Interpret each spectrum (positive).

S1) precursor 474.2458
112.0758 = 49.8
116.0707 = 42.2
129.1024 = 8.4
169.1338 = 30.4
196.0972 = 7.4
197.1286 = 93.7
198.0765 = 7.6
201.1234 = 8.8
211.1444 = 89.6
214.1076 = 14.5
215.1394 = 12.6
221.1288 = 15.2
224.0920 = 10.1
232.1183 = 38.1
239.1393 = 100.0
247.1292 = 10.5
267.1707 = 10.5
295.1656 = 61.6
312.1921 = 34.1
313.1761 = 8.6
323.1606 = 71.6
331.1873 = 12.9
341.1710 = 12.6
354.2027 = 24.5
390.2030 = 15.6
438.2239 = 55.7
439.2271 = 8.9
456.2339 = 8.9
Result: Ion C21H36N3O9+, likely [M+H]+ of C21H35N3O9; structure open. tR 144 s.
Annotated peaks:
m/z 112.0758 C6H10NO+
m/z 116.0707 C5H10NO2+
m/z 169.1338 C9H17N2O+
m/z 196.0972 C10H14NO3+
m/z 197.1286 C10H17N2O2+
m/z 198.0765 C9H12NO4+
m/z 201.1234 C9H17N2O3+
m/z 211.1444 C11H19N2O2+
m/z 214.1076 C10H16NO4+
m/z 215.1394 C10H19N2O3+
m/z 221.1288 C12H17N2O2+
m/z 224.0920 C11H14NO4+
m/z 232.1183 C10H18NO5+
m/z 239.1393 C12H19N2O3+
m/z 247.1292 C10H19N2O5+
m/z 267.1707 C14H23N2O3+
m/z 295.1656 C15H23N2O4+
m/z 312.1921 C15H26N3O4+
m/z 313.1761 C15H25N2O5+
m/z 323.1606 C16H23N2O5+
m/z 331.1873 C15H27N2O6+
m/z 341.1710 C16H25N2O6+
m/z 354.2027 C17H28N3O5+
m/z 390.2030 C20H28N3O5+
m/z 438.2239 C21H32N3O7+
m/z 456.2339 C21H34N3O8+

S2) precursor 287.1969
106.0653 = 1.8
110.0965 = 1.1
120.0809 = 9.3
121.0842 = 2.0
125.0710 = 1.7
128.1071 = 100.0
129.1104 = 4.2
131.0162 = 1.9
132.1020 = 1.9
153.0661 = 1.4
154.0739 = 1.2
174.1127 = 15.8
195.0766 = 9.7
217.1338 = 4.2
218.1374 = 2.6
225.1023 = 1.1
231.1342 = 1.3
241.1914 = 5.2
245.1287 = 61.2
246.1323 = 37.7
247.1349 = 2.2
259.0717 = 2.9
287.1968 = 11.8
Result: Ion C14H27N2O4+, likely [M+H]+ of C14H26N2O4; structure open. Class: Carboxylic acids and derivatives. tR 158 s.
Annotated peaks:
m/z 128.1071 C7H14NO+
m/z 174.1127 C8H16NO3+
m/z 217.1338 C13H17N2O+
m/z 241.1914 C13H25N2O2+
m/z 287.1968 precursor

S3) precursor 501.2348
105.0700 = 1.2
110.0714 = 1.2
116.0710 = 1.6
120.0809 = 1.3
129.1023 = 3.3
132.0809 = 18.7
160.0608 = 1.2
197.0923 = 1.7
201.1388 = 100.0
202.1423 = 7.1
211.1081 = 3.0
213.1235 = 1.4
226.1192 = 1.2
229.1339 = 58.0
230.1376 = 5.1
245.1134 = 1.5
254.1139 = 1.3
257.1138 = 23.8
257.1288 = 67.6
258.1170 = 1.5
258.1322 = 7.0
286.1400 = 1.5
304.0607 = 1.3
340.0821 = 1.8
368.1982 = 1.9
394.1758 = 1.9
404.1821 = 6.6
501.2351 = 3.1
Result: Best ion formula, uncertain: C25H33N4O7+. tR 157 s.
Annotated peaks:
m/z 132.0809 C9H10N+
m/z 201.1388 C13H17N2+
m/z 229.1339 C14H17N2O+
m/z 257.1138 C11H17N2O5+
m/z 257.1288 C15H17N2O2+
m/z 404.1821 C20H26N3O6+
m/z 501.2351 precursor

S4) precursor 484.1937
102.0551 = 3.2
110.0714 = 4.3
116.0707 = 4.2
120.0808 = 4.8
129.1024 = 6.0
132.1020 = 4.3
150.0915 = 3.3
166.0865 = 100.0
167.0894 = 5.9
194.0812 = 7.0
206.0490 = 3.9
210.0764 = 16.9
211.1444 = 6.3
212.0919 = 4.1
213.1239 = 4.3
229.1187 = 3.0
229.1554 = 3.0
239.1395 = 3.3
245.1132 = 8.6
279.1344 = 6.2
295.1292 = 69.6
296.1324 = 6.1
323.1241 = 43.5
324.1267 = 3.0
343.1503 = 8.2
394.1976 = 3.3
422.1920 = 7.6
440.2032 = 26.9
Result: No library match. Formula candidates: C21H30N3O10+ (score 0.09, explains 93%). Neutral losses: CO2 to 440.2032. tR 148 s.

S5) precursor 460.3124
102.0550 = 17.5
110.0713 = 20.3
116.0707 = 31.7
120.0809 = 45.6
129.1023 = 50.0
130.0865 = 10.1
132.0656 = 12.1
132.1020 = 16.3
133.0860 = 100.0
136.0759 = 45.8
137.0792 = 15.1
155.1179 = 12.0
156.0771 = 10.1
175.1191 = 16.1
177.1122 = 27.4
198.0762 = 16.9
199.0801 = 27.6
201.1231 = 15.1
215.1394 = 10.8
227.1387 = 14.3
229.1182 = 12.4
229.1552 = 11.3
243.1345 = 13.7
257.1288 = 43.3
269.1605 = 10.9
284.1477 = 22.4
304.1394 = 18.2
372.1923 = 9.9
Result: Best ion formula, uncertain: C20H46NO10+. Class: Organooxygen compounds. This scan alone may not settle the call. tR 146 s.
Annotated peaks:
m/z 133.0860 C6H13O3+
m/z 177.1122 C8H17O4+
m/z 198.0762 C9H12NO4+
m/z 269.1605 C11H25O7+

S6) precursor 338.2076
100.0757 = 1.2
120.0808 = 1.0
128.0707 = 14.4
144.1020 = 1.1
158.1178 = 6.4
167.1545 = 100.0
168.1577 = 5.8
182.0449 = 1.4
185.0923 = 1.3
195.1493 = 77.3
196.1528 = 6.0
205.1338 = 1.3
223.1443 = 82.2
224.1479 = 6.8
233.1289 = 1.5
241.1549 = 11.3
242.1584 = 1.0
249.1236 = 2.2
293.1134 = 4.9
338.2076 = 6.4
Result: Ion C17H28N3O4+, likely [M+H]+ of C17H27N3O4; structure open. Class: Carboxylic acids and derivatives. tR 151 s.
Annotated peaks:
m/z 128.0707 C6H10NO2+
m/z 158.1178 C8H16NO2+
m/z 167.1545 C10H19N2+
m/z 195.1493 C11H19N2O+
m/z 223.1443 C12H19N2O2+
m/z 241.1549 C12H21N2O3+
m/z 338.2076 precursor

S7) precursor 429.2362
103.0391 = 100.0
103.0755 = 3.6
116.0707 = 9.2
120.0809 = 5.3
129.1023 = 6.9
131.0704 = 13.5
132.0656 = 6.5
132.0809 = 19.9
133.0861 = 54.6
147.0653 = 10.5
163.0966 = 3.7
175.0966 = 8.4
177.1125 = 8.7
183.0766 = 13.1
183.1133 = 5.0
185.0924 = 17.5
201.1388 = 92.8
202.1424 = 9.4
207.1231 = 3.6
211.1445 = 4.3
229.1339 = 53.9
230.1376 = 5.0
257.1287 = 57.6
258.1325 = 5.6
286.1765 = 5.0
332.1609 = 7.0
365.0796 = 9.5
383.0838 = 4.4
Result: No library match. Formula candidates: C22H34N2NaO5+ (score 0.10, explains 90%). Low-mass fragments fit 147.0653 C6H11O4+, 133.0861 C6H13O3+, 132.0809 C9H10N+, 132.0656 C5H10NO3+, 131.0704 C6H11O3+, 116.0707 C5H10NO2+, 103.0391 C4H7O3+. Often a marker: 133.0861 (polyethylene glycol unit); isomers are possible. tR 149 s.

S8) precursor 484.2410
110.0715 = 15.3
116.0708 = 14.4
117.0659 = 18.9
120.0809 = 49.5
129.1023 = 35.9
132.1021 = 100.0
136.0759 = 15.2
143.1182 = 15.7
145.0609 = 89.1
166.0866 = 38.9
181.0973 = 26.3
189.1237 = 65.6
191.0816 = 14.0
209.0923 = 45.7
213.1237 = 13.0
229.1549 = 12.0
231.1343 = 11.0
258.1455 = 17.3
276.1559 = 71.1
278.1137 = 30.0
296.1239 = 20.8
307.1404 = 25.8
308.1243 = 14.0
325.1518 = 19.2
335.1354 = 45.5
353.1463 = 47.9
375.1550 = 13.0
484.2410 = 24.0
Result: Ion C21H34N5O8+, likely [M+H]+ of C21H33N5O8; structure open. tR 152 s.
Annotated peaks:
m/z 110.0715 C5H8N3+
m/z 116.0708 C5H10NO2+
m/z 117.0659 C4H9N2O2+
m/z 132.1021 C6H14NO2+
m/z 136.0759 C8H10NO+
m/z 143.1182 C7H15N2O+
m/z 145.0609 C5H9N2O3+
m/z 166.0866 C9H12NO2+
m/z 181.0973 C9H13N2O2+
m/z 189.1237 C8H17N2O3+
m/z 191.0816 C10H11N2O2+
m/z 209.0923 C10H13N2O3+
m/z 213.1237 C10H17N2O3+
m/z 229.1549 C11H21N2O3+
m/z 231.1343 C10H19N2O4+
m/z 258.1455 C11H20N3O4+
m/z 276.1559 C11H22N3O5+
m/z 278.1137 C13H16N3O4+
m/z 296.1239 C13H18N3O5+
m/z 307.1404 C14H19N4O4+
m/z 308.1243 C14H18N3O5+
m/z 325.1518 C14H21N4O5+
m/z 335.1354 C15H19N4O5+
m/z 353.1463 C15H21N4O6+
m/z 375.1550 C19H23N2O6+
m/z 484.2410 precursor

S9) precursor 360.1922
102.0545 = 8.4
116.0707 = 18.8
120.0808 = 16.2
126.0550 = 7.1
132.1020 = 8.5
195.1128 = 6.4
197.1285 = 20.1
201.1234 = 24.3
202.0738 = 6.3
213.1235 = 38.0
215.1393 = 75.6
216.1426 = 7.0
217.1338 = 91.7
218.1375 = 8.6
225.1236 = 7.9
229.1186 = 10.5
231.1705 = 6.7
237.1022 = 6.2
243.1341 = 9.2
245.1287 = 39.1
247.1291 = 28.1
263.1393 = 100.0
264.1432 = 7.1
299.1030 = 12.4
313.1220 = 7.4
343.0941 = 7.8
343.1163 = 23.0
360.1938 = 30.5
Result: Tentatively Pro-Pro-Phe, O=C(O)C(Cc1ccccc1)NC(=O)C1CCCN1C(=O)C1CCCN1 or a related isomer (C19H25N3O4, [M+H]+). Class: Polypeptides. tR 156 s.
Ranked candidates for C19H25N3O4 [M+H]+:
Pro-Pro-Phe, O=C(O)C(Cc1ccccc1)NC(=O)C1CCCN1C(=O)C1CCCN1: 51%
Pro-Phe-Pro, O=C(NC(Cc1ccccc1)C(=O)N1CCCC1C(=O)O)C1CCCN1: 7%
Phe-Pro-Pro, NC(Cc1ccccc1)C(=O)N1CCCC1C(=O)N1CCCC1C(=O)O: 3%
none of these: 39%
Annotated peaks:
m/z 102.0545 C4H8NO2+
m/z 116.0707 C5H10NO2+
m/z 126.0550 C6H8NO2+
m/z 132.1020 C6H14NO2+
m/z 195.1128 C10H15N2O2+
m/z 197.1285 C10H17N2O2+
m/z 201.1234 C9H17N2O3+
m/z 213.1235 C10H17N2O3+
m/z 215.1393 C10H19N2O3+
m/z 217.1338 C13H17N2O+
m/z 225.1236 C11H17N2O3+
m/z 229.1186 C10H17N2O4+
m/z 243.1341 C11H19N2O4+
m/z 245.1287 C14H17N2O2+
m/z 263.1393 C14H19N2O3+
m/z 360.1938 precursor

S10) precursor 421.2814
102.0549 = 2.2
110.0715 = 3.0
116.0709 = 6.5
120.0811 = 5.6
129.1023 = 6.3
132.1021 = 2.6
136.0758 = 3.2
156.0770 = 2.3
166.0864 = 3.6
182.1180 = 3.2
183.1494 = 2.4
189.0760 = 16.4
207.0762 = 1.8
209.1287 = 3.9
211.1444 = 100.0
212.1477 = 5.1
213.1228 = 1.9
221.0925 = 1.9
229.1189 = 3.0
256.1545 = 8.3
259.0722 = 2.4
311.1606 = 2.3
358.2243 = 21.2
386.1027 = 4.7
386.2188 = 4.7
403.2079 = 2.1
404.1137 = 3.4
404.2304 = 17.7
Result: Best ion formula, uncertain: C22H37N4O4+. This scan alone may not settle the call. tR 150 s.
Annotated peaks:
m/z 116.0709 C5H10NO2+
m/z 211.1444 C11H19N2O2+
m/z 256.1545 C13H22NO4+
m/z 358.2243 C21H30N2O3+•

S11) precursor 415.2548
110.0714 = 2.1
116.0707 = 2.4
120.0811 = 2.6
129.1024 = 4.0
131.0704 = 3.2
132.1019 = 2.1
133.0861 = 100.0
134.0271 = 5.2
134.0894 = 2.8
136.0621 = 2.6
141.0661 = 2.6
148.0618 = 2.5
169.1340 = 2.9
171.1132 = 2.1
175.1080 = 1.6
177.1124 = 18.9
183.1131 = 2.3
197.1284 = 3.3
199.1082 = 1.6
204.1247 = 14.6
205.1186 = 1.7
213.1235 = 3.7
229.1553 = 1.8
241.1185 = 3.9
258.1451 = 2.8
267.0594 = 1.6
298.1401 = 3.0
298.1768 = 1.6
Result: Ion C19H35N4O6+, likely [M+H]+ of C19H34N4O6; structure open. Class: Polypeptides. This scan alone may not settle the call. tR 145 s.
Ranked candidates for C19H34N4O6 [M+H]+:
CC(C)C(NC(=O)C(NC(=O)C1CCCN1C(=O)C(N)C(C)O)C(C)C)C(=O)O (in silico): 14%
none of these: 86%
Annotated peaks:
m/z 133.0861 C6H13O3+
m/z 177.1124 C8H17O4+

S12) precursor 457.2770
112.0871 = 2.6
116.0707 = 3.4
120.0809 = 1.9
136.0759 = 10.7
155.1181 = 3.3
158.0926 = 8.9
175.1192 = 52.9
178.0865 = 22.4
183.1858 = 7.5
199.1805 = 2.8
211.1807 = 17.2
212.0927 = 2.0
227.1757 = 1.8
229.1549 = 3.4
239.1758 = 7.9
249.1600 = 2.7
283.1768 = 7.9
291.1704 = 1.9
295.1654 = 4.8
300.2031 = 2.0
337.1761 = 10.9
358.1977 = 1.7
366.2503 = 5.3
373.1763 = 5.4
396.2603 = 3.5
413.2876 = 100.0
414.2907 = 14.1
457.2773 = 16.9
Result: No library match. Formula candidates: C20H37N6O6+ (score 0.24, explains 91%). Neutral losses: CO2 to 413.2876. Low-mass fragments fit 158.0926 C6H12N3O2+, 136.0759 C8H10NO+. tR 159 s.

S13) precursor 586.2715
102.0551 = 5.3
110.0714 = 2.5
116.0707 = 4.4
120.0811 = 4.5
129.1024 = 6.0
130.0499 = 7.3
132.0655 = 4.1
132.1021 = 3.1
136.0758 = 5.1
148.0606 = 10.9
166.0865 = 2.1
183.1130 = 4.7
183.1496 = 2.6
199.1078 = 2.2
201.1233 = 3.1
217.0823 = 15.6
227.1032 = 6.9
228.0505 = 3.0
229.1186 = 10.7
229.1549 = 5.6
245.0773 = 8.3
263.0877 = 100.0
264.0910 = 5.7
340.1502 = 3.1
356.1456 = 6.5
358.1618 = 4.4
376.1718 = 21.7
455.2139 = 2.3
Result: Best ion formula, uncertain: C25H40N5O11+. The call may need more than this one scan. tR 147 s.
Annotated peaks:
m/z 102.0551 C4H8NO2+
m/z 116.0707 C5H10NO2+
m/z 130.0499 C5H8NO3+
m/z 132.0655 C5H10NO3+
m/z 136.0758 C8H10NO+
m/z 148.0606 C5H10NO4+
m/z 183.1130 C9H15N2O2+
m/z 217.0823 C8H13N2O5+
m/z 227.1032 C10H15N2O4+
m/z 229.1186 C10H17N2O4+
m/z 229.1549 C11H21N2O3+
m/z 245.0773 C9H13N2O6+
m/z 263.0877 C9H15N2O7+
m/z 356.1456 C15H22N3O7+
m/z 358.1618 C15H24N3O7+
m/z 376.1718 C15H26N3O8+

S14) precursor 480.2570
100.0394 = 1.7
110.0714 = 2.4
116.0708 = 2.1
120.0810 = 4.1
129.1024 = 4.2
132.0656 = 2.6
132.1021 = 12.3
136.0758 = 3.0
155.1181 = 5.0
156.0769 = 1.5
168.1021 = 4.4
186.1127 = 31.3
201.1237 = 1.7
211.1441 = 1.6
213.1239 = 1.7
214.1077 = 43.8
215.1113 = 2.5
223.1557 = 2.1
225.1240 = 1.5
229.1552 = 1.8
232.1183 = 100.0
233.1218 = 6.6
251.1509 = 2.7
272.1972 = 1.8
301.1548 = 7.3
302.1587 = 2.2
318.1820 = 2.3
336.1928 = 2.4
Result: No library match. No confident formula. Low-mass fragments fit 155.1181 C8H15N2O+, 132.1021 C6H14NO2+. tR 143 s.

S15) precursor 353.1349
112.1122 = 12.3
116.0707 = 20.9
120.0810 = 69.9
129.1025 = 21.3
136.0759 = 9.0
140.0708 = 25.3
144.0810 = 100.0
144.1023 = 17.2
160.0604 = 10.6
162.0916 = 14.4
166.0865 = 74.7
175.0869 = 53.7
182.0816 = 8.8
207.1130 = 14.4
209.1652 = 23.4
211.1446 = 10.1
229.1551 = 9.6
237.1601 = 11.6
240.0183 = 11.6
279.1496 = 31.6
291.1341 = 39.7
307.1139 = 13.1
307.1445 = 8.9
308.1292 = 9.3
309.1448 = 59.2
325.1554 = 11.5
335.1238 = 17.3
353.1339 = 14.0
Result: Best ion formula, uncertain: C16H21N2O7+. tR 146 s.
Annotated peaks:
m/z 112.1122 C7H14N+
m/z 116.0707 C5H10NO2+
m/z 136.0759 C8H10NO+
m/z 140.0708 C7H10NO2+
m/z 144.0810 C10H10N+
m/z 144.1023 C7H14NO2+
m/z 160.0604 C6H10NO4+
m/z 162.0916 C10H12NO+
m/z 166.0865 C9H12NO2+
m/z 175.0869 C10H11N2O+
m/z 182.0816 C9H12NO3+
m/z 207.1130 C11H15N2O2+
m/z 237.1601 C13H21N2O2+
m/z 291.1341 C15H19N2O4+
m/z 309.1448 C15H21N2O5+
m/z 335.1238 C16H19N2O6+
m/z 353.1339 precursor

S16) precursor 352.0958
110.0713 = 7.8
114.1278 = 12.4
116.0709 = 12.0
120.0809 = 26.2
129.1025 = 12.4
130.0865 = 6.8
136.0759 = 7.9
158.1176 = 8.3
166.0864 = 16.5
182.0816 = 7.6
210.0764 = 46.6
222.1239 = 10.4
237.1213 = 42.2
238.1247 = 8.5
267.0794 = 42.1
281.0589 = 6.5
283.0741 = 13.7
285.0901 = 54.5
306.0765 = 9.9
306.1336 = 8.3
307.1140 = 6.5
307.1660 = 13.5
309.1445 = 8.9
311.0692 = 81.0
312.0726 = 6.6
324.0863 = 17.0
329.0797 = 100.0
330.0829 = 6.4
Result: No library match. No confident formula. Low-mass fragments fit 136.0759 C8H10NO+, 130.0865 C6H12NO2+, 116.0709 C5H10NO2+, 114.1278 C7H16N+, 110.0713 C5H8N3+. tR 149 s.

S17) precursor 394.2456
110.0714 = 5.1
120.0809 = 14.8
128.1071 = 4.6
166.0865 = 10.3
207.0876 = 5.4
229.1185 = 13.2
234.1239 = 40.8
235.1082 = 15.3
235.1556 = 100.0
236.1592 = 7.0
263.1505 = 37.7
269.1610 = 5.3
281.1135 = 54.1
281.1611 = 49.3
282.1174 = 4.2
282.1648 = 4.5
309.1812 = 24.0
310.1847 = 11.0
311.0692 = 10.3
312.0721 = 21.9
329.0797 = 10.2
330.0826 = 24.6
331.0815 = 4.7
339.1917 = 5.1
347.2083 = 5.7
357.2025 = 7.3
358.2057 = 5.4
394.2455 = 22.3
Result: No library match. No confident formula. Low-mass fragments fit 110.0714 C5H8N3+. tR 148 s.

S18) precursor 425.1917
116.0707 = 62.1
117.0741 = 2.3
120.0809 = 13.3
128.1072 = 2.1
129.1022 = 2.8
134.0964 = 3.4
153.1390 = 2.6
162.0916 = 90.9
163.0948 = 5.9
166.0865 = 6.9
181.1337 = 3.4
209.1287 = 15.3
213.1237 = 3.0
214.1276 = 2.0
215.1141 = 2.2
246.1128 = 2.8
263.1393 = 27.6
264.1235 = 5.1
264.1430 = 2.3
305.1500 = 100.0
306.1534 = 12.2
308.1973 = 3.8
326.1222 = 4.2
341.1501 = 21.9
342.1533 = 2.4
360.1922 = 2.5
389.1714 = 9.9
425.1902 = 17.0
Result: Ion C20H29N2O8+, likely [M+H]+ of C20H28N2O8; structure open. tR 158 s.
Annotated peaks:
m/z 116.0707 C5H10NO2+
m/z 162.0916 C10H12NO+
m/z 166.0865 C9H12NO2+
m/z 209.1287 C11H17N2O2+
m/z 263.1393 C14H19N2O3+
m/z 264.1235 C14H18NO4+
m/z 305.1500 C16H21N2O4+
m/z 341.1501 C19H21N2O4+
m/z 389.1714 C20H25N2O6+
m/z 425.1902 precursor

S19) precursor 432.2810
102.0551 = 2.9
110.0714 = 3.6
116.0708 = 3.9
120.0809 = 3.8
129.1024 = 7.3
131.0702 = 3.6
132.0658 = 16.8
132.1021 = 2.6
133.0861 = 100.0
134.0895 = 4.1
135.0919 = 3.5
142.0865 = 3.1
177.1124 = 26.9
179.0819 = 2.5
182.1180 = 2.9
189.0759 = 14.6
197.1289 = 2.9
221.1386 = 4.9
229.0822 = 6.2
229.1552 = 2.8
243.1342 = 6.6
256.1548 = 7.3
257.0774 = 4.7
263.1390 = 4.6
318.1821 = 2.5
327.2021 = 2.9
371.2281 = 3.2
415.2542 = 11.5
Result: Likely Nonaethylene glycol, OCCOCCOCCOCCOCCOCCOCCOCCOCCO or a close isomer (C18H38O10, [M+NH4]+). Class: Organooxygen compounds. tR 146 s.
Ranked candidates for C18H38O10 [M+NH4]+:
Nonaethylene glycol, OCCOCCOCCOCCOCCOCCOCCOCCOCCO: 36%
none of these: 64%
Annotated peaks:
m/z 133.0861 C6H13O3+
m/z 177.1124 C8H17O4+
m/z 189.0759 C8H13O5+
m/z 221.1386 C10H21O5+
m/z 415.2542 C18H39O10+

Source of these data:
Organism: Lysinibacillus sp. BK089
Mass spectrometer: Q Exactive
Material: culture supernatant
Medium: R2A
Method: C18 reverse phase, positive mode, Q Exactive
Extract: methanol-water (1:1)
Strain: Lysinibacillus sp. BK089
Dataset: Populus trees 153 microbial isolates
Tags: Populus tree, Plant-microbiome
MassIVE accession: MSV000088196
